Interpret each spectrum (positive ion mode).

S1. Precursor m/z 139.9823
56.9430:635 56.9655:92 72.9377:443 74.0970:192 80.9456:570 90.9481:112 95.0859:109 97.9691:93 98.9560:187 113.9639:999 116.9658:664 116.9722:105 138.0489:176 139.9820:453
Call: Reads as inorganic or metal-containing ion. Elutes at 0.9 min.

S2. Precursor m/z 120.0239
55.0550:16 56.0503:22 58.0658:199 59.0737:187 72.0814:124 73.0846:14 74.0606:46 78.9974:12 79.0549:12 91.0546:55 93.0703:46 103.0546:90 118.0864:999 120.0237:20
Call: No annotation. Elutes at 0.9 min.

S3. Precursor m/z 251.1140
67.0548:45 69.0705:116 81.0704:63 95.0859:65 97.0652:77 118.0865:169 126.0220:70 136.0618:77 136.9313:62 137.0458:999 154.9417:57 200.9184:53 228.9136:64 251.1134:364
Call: Ranked ion formulas (unconfirmed): C11H15N4O3+ (score 0.45, explains 67%). Small ions: 118.0865 C5H12NO2+, 97.0652 C6H9O+, 95.0859 C7H11+, 81.0704 C6H9+, 69.0705 C5H9+. Elutes at 0.9 min.

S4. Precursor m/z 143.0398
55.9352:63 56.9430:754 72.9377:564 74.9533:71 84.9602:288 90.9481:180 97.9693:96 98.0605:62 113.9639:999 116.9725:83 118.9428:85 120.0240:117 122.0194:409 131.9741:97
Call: Reads as inorganic or metal-containing ion. A better scan would help confirm this. Elutes at 0.9 min.

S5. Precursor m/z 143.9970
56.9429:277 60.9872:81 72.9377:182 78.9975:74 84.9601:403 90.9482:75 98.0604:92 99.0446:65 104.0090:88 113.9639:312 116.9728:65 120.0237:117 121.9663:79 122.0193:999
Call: Reads as inorganic or metal-containing ion. A better scan would help confirm this. Elutes at 0.9 min.

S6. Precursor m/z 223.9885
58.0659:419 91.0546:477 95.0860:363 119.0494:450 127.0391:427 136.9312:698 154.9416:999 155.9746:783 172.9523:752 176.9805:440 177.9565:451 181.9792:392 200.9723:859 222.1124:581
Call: Reads as inorganic or metal-containing ion. A better scan would help confirm this. Elutes at 0.9 min.

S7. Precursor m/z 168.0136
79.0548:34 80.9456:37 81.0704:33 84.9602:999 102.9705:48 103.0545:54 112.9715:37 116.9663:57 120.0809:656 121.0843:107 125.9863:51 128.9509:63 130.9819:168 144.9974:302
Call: Unknown. Elutes at 0.9 min.

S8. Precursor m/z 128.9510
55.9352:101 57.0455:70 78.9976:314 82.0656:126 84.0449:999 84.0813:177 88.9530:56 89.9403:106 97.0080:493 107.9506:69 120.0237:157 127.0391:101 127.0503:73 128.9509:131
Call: Unassigned. Elutes at 0.9 min.

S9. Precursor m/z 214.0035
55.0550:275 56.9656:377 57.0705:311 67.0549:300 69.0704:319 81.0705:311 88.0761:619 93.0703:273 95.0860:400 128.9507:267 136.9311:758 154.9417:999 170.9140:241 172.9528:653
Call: Likely iron adduct ion: FeC6H10N2O3+. A better scan would help confirm this. Elutes at 0.9 min.

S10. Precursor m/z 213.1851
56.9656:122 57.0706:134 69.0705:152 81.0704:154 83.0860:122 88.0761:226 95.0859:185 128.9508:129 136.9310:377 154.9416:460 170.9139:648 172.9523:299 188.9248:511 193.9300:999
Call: The ion is C13H25O2+. A better scan would help confirm this. Some main peaks are unassigned, so the spectrum may be mixed. Elutes at 0.9 min.

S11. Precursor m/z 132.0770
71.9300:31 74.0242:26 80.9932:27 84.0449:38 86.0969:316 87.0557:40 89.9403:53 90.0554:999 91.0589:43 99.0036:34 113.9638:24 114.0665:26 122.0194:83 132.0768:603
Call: Likely Creatine, CN(CC(=O)O)C(=N)N (C4H9N3O2, [M+H]+). Elutes at 1.0 min.
Structure candidates for C4H9N3O2 [M+H]+, most likely first: Creatine, CN(CC(=O)O)C(=N)N, p=0.82 | none of these, p=0.18
Fragment ions: 132.0768 C4H10N3O2+ (precursor) | 90.0554 C3H8NO2+

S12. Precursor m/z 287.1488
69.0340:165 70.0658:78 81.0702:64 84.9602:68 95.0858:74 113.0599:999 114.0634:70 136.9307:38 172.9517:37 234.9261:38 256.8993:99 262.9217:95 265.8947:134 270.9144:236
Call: Tentatively C=C(C)C(=O)OCCOCCOCCOC(=O)C(=C)C (C14H22O6, [M+H]+). Elutes at 1.0 min.
Structure candidates for C14H22O6 [M+H]+, most likely first: C=C(C)C(=O)OCCOCCOCCOC(=O)C(=C)C, p=0.69 | none of these, p=0.31
Fragment ions: 113.0599 C6H9O2+ | 95.0858 C7H11+ | 81.0702 C6H9+ | 69.0340 C4H5O+

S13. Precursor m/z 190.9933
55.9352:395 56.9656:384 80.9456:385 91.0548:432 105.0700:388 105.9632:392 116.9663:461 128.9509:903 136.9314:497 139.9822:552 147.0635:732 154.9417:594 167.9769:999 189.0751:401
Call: Reads as inorganic or metal-containing ion. Elutes at 1.0 min.

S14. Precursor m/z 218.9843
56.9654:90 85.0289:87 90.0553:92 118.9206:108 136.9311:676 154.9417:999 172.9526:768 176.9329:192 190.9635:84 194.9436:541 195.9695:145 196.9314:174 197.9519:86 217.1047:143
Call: Reads as inorganic or metal-containing ion. Elutes at 1.0 min.

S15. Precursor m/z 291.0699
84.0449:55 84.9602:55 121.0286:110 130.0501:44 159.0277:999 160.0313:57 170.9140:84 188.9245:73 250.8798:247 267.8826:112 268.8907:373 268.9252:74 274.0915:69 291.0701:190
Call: Tentatively Inosine, O=c1nc[nH]c2c1ncn2C1OC(CO)C(O)C1O (C10H12N4O5, [M+Na]+). Elutes at 1.0 min.
Structure candidates for C10H12N4O5 [M+Na]+, most likely first: Inosine, O=c1nc[nH]c2c1ncn2C1OC(CO)C(O)C1O, p=0.58 | 2-(hydroxymethyl)-5-(2-hydroxypurin-9-yl)oxolane-3,4-diol, O=c1nc2c(c[nH]1)ncn2C1OC(CO)C(O)C1O, p=0.03 | none of these, p=0.39
Fragment ions: 291.0701 C10H12N4NaO5+ (precursor) | 159.0277 C5H4N4NaO+ | 130.0501 C5H8NO3+ | 121.0286 C7H5O2+ | 84.0449 C4H6NO+

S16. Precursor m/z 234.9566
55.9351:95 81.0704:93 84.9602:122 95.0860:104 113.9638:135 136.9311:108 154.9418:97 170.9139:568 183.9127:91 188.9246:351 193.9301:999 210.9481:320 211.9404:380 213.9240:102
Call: Reads as inorganic or metal-containing ion. Elutes at 1.0 min.

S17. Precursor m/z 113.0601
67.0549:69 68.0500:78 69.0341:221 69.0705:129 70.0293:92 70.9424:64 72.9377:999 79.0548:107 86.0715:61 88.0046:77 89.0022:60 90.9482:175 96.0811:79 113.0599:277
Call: The ion is C6H9O2+. May be an in-source fragment. Elutes at 1.0 min.

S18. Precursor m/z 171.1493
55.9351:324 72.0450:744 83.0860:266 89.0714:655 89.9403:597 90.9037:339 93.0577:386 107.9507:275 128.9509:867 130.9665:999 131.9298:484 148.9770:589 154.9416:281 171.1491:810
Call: Tentative composition C9H19N2O+. A better scan would help confirm this. Some main peaks are unassigned, so the spectrum may be mixed. Elutes at 1.0 min.

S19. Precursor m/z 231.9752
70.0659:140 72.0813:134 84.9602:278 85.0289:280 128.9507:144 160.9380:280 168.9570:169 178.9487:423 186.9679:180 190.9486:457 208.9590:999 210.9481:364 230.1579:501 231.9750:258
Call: Reads as inorganic or metal-containing ion. A better scan would help confirm this. Elutes at 1.0 min.

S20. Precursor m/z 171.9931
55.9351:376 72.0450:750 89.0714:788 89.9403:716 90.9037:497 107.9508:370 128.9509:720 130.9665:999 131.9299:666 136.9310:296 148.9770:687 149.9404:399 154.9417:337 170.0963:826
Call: Reads as inorganic or metal-containing ion. A better scan would help confirm this. Elutes at 1.0 min.

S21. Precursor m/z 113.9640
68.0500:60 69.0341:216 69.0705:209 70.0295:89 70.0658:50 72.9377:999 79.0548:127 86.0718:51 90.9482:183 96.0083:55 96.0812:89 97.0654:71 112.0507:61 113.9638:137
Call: Likely iron adduct ion: FeC2H4NO+. A better scan would help confirm this. Elutes at 1.0 min.

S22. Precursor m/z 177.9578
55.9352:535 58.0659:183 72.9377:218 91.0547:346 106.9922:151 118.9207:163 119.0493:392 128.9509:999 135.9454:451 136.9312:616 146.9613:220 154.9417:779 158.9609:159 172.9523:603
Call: Unassigned. Elutes at 1.0 min.

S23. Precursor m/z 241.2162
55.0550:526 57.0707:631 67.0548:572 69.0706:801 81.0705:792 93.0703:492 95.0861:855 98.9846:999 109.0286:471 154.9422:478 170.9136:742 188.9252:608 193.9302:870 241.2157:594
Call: Small ions: 95.0861 C7H11+, 81.0705 C6H9+, 69.0706 C5H9+, 67.0548 C5H7+, 57.0707 C4H9+, 55.0550 C4H7+. Elutes at 1.0 min.

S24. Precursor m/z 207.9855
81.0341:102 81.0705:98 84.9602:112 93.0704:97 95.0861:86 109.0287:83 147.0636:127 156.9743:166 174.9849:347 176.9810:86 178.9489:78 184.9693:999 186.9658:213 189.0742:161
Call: No annotation. Elutes at 1.1 min.

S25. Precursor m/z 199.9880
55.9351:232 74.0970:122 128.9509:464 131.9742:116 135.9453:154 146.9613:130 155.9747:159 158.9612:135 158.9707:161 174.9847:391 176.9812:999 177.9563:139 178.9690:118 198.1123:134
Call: Reads as inorganic or metal-containing ion. Elutes at 1.1 min.

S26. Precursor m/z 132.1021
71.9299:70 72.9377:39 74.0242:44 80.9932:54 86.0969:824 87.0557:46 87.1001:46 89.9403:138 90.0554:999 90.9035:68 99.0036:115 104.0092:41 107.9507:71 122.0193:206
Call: C6H14NO2+; most likely C6H13NO2 as [M+H]+. No structure assigned. A better scan would help confirm this. Elutes at 1.1 min.
Structure candidates for C6H13NO2 [M+H]+, most likely first: Leucine, CC(C)CC(N)C(=O)O, p=0.10 | 2-(propan-2-ylamino)propanoic acid, CC(C)NC(C)C(=O)O, p=0.03 | none of these, p=0.87
Fragment ions: 90.0554 C3H8NO2+ | 86.0969 C5H12N+ | 74.0242 C2H4NO2+

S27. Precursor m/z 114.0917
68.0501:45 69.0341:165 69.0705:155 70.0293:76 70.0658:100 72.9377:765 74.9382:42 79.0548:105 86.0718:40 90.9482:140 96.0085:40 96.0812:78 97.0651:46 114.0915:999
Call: C6H12NO+; most likely C6H11NO as [M+H]+. No structure assigned. Elutes at 1.1 min.

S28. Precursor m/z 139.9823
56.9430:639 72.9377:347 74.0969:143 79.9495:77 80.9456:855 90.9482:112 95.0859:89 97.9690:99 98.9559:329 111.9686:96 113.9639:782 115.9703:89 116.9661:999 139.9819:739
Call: Reads as inorganic or metal-containing ion. Elutes at 1.1 min.

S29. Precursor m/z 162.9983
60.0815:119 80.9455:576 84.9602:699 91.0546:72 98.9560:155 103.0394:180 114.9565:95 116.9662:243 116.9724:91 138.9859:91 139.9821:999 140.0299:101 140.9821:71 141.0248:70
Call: Reads as inorganic or metal-containing ion. Elutes at 1.1 min.

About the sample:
Source: Mus musculus
Acquired on: Q Exactive
Study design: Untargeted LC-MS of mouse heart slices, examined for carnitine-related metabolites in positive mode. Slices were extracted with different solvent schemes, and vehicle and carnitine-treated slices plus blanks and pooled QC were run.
Extract: aqueous only, no organic extraction
Material: heart slices
Latitude and longitude as deposited: 35.19 N, 97.44 W
Method: C8 column, positive mode, Q Exactive
Dataset: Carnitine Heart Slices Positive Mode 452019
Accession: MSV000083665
